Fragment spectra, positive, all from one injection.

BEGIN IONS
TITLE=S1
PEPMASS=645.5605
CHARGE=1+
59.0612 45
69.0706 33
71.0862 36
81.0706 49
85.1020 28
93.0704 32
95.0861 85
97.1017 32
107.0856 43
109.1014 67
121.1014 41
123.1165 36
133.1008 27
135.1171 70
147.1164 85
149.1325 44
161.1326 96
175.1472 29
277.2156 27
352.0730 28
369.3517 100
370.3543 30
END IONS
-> Ion formula C45H73O2+; adduct and structure open. Class: Steroids and steroid derivatives. Elutes at 11.3 min. Collision energy 30.
Annotated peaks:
69.0706 = C5H9+
71.0862 = C5H11+
81.0706 = C6H9+
85.1020 = C6H13+
93.0704 = C7H9+
95.0861 = C7H11+
97.1017 = C7H13+
107.0856 = C8H11+
109.1014 = C8H13+
121.1014 = C9H13+
123.1165 = C9H15+
133.1008 = C10H13+
135.1171 = C10H15+
147.1164 = C11H15+
149.1325 = C11H17+
161.1326 = C12H17+

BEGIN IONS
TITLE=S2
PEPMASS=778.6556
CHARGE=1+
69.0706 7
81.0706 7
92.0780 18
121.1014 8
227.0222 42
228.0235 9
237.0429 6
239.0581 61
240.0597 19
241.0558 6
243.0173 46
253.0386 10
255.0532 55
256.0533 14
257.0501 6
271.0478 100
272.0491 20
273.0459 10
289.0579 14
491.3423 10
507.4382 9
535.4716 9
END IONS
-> Small ions: 121.1014 C9H13+, 81.0706 C6H9+, 69.0706 C5H9+. No confident formula. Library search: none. Elutes at 11.4 min. Collision energy 30.

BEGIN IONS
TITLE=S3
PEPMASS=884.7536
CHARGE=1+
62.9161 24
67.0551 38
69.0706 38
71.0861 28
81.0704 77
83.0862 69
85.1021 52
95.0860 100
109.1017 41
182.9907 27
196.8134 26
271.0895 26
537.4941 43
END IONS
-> Small ions: 109.1017 C8H13+, 95.0860 C7H11+, 83.0862 C6H11+, 81.0704 C6H9+, 71.0861 C5H11+, 69.0706 C5H9+. No confident formula. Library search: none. Elutes at 11.5 min. Collision energy 30.

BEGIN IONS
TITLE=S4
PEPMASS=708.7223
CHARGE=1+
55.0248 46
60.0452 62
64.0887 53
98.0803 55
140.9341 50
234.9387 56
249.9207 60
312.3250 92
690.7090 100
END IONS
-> Ion formula probably C46H94NO3+. Elutes at 11.5 min. Collision energy 30.

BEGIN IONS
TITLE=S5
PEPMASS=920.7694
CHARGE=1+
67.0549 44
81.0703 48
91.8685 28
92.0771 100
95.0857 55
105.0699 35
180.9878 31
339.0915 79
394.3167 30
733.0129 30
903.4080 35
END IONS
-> Ion formula probably C59H102NO6+. Elutes at 11.6 min. Collision energy 30.

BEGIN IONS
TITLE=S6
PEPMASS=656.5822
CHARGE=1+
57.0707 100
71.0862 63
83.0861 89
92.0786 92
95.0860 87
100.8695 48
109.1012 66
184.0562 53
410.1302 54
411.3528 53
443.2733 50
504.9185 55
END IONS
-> C39H78NO6+; most likely C39H74O6 as [M+NH4]+. No structure assigned. Elutes at 11.6 min. Collision energy 30.
Annotated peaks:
57.0707 = C4H9+
71.0862 = C5H11+
83.0861 = C6H11+
95.0860 = C7H11+
109.1012 = C8H13+

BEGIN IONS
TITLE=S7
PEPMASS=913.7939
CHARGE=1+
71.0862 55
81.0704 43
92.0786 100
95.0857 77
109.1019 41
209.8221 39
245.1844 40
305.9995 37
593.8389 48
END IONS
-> Ion formula probably C57H105N2O6+. This ion alone may not settle the call. Elutes at 11.7 min. Collision energy 30.

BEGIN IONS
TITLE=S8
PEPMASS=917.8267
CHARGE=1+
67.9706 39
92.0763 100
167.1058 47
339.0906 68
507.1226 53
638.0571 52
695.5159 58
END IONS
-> Ion formula C57H109N2O6+; adduct and structure open. This ion alone may not settle the call. Some main peaks are unassigned, so the spectrum may be mixed. Elutes at 11.9 min. Collision energy 30.

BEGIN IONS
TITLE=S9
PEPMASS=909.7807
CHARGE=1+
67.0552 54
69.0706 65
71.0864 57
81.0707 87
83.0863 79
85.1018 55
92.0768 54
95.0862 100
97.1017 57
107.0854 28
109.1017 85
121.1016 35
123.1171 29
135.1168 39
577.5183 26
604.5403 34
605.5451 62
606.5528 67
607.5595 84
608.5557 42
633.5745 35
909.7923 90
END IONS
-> Small ions: 123.1171 C9H15+, 121.1016 C9H13+, 109.1017 C8H13+, 97.1017 C7H13+, 95.0862 C7H11+, 85.1018 C6H13+, 83.0863 C6H11+, 69.0706 C5H9+. No confident formula. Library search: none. Elutes at 12.0 min. Collision energy 30.

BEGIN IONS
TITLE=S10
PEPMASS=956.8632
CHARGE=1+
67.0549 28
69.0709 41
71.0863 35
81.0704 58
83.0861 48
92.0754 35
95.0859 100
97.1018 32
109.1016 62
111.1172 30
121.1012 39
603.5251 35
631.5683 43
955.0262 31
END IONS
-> Ion formula probably C61H114NO6+. Elutes at 12.0 min. Collision energy 30.
Annotated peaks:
67.0549 = C5H7+
69.0709 = C5H9+
71.0863 = C5H11+
81.0704 = C6H9+
83.0861 = C6H11+
95.0859 = C7H11+
97.1018 = C7H13+
109.1016 = C8H13+
111.1172 = C8H15+
121.1012 = C9H13+
603.5251 = C38H69NO4+•
631.5683 = C41H75O4+

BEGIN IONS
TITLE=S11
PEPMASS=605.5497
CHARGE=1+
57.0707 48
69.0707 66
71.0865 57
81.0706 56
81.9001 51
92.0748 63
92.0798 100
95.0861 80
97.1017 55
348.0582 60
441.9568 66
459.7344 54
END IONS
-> Ion formula probably C39H73O4+. Some main peaks are unassigned, so the spectrum may be mixed. Elutes at 12.0 min. Collision energy 30.

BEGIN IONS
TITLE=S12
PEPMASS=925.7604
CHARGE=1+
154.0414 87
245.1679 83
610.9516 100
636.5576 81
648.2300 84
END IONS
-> Ion formula probably C57H106KO6+. This ion alone may not settle the call. Elutes at 12.0 min. Collision energy 30.

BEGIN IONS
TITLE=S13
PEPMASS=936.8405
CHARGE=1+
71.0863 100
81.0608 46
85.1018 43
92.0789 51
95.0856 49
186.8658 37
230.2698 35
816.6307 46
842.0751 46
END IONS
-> Ion formula probably C61H110NO5+. This scan alone may not settle the call. Some main peaks are unassigned, so the spectrum may be mixed. Elutes at 12.0 min. Collision energy 30.

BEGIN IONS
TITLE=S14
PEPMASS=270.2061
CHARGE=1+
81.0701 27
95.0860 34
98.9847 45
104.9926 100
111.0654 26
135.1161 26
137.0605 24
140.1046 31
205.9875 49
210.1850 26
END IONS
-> Neutral losses: C2H4O2 to 210.1850. Small ions: 95.0860 C7H11+, 81.0701 C6H9+. No confident formula. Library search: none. Elutes at 12.1 min. Collision energy 30.

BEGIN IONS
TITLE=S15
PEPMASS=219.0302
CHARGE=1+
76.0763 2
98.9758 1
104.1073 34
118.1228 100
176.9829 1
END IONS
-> No confident formula. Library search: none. The spectrum may be mixed. Elutes at 13.5 min. Collision energy 30.

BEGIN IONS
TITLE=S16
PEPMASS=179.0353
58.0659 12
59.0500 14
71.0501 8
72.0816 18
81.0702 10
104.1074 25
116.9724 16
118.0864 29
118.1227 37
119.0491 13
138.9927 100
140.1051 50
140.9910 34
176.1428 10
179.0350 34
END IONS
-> Small ions: 119.0491 C8H7O+. No confident formula. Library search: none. The spectrum may be mixed. Elutes at 13.7 min. Collision energy 30.

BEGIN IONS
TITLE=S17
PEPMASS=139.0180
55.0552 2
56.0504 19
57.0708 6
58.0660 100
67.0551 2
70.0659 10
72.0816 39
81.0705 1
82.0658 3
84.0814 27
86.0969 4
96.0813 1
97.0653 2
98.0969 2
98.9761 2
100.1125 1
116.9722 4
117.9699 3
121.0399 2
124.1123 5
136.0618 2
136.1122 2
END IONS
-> No confident formula. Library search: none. The spectrum may be mixed. Elutes at 15.0 min. Collision energy 30.

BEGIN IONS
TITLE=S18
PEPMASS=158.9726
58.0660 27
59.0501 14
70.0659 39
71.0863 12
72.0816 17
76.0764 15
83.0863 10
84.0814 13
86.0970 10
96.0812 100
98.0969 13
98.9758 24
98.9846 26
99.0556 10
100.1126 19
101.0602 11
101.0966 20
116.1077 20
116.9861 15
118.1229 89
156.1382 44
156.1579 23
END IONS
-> No confident formula. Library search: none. The spectrum may be mixed. Elutes at 15.0 min. Collision energy 30.

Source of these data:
Organism or sample type: Homo sapiens
Instrument: Thermo Q Exactive Orbitrap
Study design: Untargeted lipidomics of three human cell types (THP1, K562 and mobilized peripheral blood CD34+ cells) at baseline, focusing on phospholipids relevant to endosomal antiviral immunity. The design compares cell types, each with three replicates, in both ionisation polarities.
Run details: material: cultured cells; genotype: IFITM3 overexpression; strain: K562; chromatography: Reversed phase; ACQUITY UPLC HSS T3 (150 x 2.1mm,1.8um); group: K562 Oe-IFITM3
Data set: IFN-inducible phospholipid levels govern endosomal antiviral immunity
